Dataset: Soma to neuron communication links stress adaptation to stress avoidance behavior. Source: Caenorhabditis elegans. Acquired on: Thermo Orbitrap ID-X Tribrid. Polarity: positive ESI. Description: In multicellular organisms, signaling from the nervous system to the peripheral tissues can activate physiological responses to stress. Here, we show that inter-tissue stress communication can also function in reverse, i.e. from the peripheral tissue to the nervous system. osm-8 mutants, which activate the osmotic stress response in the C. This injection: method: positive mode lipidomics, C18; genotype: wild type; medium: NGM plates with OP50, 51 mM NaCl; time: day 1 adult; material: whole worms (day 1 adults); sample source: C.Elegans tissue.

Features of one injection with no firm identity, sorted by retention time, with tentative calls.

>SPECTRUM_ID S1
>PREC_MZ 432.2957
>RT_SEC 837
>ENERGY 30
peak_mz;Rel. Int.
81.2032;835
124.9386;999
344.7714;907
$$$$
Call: Ion formula probably C22H42NO7+. This scan alone may not settle the call. Some main peaks are unassigned, so the spectrum may be mixed. The spectrum may be mixed.

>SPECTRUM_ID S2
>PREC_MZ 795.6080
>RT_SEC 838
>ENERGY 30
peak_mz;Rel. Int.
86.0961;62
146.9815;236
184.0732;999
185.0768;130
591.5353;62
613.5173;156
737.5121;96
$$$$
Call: Probably PC O-38:5, C46H84NO7P, as [M+H]+. The selected precursor is its M+1 isotope peak. Estimated probability 0.90.

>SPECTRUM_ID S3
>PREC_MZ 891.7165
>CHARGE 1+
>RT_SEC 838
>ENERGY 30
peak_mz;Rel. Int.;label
109.0440;35;
184.0731;999;C5H15NO4P+
300.0130;33;
301.0103;47;
504.3580;35;
544.8871;32;
668.6492;35;
774.6028;97;
774.8907;34;
846.8073;34;
$$$$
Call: A weak lead: PS O-43:1, C49H96NO9P, [M+NH4]+. Estimated probability 0.51.

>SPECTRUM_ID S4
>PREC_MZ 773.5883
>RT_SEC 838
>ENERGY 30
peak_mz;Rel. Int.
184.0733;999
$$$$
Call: Likely PE-NMe2(18:0/18:2(9Z,12Z)), CCCCCC=CCC=CCCCCCCCC(=O)OC(COC(=O)CCCCCCCCCCCCCCCCC)COP(=O)(O)OCCN(C)C or a close isomer (C43H82NO8P, [M+H]+). Class: Glycerophospholipids. The selected precursor is its M+1 isotope peak. Estimated probability 0.81.

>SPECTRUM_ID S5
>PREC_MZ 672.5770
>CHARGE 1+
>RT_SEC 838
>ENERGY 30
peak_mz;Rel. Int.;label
70.8905;139;
89.0594;209;
113.0597;639;C6H9O2+
173.0807;999;C8H13O4+
219.9340;137;
235.7586;150;
270.9568;144;
286.9980;146;
425.2354;158;
$$$$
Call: Ion C39H78NO7+, likely [M+NH4]+ of C39H74O7; structure open. This scan alone may not settle the call. Estimated probability 0.71.

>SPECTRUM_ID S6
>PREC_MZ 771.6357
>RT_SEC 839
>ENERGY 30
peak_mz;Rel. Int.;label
146.9817;92;
184.0731;999;C5H15NO4P+
275.9790;37;
306.8268;39;
588.4872;41;
603.5320;111;
$$$$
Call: Lipid SM 39:2;O2 (C44H87N2O6P, [M+H]+); chains and positions are not fixed. This scan alone may not settle the call. Estimated probability 0.90. The spectrum may be mixed.

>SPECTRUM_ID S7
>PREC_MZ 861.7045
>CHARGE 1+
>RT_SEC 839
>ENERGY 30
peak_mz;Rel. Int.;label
114.9448;386;
177.1934;405;
184.0735;999;C5H15NO4P+
188.1195;337;
$$$$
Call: Probably PC 40:1, C48H94NO8P, as [M+NH4]+. Estimated probability 0.82.

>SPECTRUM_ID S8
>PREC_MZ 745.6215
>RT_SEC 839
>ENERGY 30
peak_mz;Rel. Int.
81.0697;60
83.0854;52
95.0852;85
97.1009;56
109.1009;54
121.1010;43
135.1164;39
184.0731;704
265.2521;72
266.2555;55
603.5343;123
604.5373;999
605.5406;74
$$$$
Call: Ion formula probably C42H86N2O6P+. The spectrum may be mixed.

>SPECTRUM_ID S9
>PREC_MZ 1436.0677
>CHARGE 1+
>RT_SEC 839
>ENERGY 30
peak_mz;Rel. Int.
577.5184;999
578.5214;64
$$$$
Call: Ion formula probably C78H153N2O16P2+. This ion alone may not settle the call. Some main peaks are unassigned, so the spectrum may be mixed.

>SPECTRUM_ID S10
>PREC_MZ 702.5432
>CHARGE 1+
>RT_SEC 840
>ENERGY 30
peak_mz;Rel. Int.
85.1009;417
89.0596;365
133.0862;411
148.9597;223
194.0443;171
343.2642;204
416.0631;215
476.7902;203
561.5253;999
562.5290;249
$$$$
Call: Ion formula probably C39H77NO7P+.

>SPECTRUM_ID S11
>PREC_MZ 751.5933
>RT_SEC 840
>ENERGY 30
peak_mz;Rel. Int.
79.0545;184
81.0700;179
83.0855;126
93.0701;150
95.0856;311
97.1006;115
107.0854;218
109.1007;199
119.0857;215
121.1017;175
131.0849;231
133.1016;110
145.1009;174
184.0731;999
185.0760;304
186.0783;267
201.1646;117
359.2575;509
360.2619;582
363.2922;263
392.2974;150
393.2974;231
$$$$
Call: Small ions: 145.1009 C11H13+, 131.0849 C10H11+, 119.0857 C9H11+, 109.1007 C8H13+, 107.0854 C8H11+, 97.1006 C7H13+, 95.0856 C7H11+, 93.0701 C7H9+, 83.0855 C6H11+, 81.0700 C6H9+, 79.0545 C6H7+. Formula: undetermined. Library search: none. The spectrum may be mixed.

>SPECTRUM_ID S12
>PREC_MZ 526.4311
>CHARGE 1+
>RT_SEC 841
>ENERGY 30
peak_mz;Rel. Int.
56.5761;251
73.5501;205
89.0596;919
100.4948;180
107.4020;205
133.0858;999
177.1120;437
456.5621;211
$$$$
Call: Ion C27H60NO8+, likely [M+NH4]+ of C27H56O8; structure open. Class: Organooxygen compounds. Estimated probability 0.96.
Candidates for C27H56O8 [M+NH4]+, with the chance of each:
  CCCCCCCCCCCCCOCCOCCOCCOCCOCCOCCOCCO: 19%
  CCCCCCCCCCCC(C)OCCOCCOCCOCCOCCOCCOCCO (in silico): 10%
  not listed: 71%

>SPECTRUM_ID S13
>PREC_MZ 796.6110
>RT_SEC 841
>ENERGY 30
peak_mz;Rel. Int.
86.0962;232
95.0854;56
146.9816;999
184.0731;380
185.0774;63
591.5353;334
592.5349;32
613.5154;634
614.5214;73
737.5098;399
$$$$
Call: Small ions: 95.0854 C7H11+, 86.0962 C5H12N+. Formula: undetermined. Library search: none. The spectrum may be mixed.

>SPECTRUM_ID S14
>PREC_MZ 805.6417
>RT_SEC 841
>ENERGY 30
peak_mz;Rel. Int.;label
184.0731;999;C5H15NO4P+
309.0318;196;
558.9268;203;
577.5210;407;
$$$$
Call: Ion C44H90N2O8P+, likely [M+NH4]+ of C44H86NO8P; structure open. Estimated probability 0.82.

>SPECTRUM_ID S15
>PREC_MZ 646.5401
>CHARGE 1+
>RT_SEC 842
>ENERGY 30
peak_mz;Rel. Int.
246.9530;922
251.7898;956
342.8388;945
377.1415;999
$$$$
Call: Likely inorganic or metal-containing ion. Estimated probability 0.65.

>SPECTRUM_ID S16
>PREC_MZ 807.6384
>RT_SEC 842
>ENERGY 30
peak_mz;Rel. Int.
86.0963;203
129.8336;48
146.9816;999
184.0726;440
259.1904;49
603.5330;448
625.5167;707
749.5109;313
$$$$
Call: Ion formula probably C44H90N2O8P+. The selected precursor is its M+2 isotope peak. Estimated probability 0.68.

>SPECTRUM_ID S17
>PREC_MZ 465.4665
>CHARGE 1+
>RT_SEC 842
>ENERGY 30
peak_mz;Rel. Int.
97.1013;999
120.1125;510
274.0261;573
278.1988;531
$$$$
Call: Ion formula probably C31H61O2+. Some main peaks are unassigned, so the spectrum may be mixed.

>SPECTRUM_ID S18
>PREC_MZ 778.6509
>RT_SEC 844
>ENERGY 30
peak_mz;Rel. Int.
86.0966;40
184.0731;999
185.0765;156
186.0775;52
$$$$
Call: A weak lead: PC O-35:1, C43H86NO7P, [M+NH4]+. The selected precursor is its M+1 isotope peak. Estimated probability 0.67.

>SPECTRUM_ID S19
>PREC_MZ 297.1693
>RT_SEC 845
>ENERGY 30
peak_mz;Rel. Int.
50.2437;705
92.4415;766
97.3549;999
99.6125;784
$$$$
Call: Ion formula probably C16H25O5+. This ion alone may not settle the call. Some main peaks are unassigned, so the spectrum may be mixed. The spectrum may be mixed.

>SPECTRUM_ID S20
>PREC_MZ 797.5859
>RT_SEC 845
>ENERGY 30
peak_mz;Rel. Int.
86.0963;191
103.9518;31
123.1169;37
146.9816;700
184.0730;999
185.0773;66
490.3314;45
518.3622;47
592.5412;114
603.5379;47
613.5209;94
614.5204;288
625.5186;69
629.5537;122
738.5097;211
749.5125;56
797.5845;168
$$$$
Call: Precursor loses C3H9N to 738.5097. Small ions: 86.0963 C5H12N+. Formula: undetermined. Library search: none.

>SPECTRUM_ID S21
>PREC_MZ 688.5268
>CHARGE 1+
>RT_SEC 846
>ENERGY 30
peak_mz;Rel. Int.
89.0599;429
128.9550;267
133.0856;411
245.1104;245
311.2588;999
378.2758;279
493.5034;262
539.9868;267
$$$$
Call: Ion formula probably C38H75NO7P+. This scan alone may not settle the call.

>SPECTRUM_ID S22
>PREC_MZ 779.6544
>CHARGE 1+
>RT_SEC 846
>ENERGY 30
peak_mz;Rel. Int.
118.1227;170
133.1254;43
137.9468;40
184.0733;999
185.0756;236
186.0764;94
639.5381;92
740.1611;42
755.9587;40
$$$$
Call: A weak lead: PC O-35:1, C43H86NO7P, [M+NH4]+. The selected precursor is its M+2 isotope peak. Estimated probability 0.60.
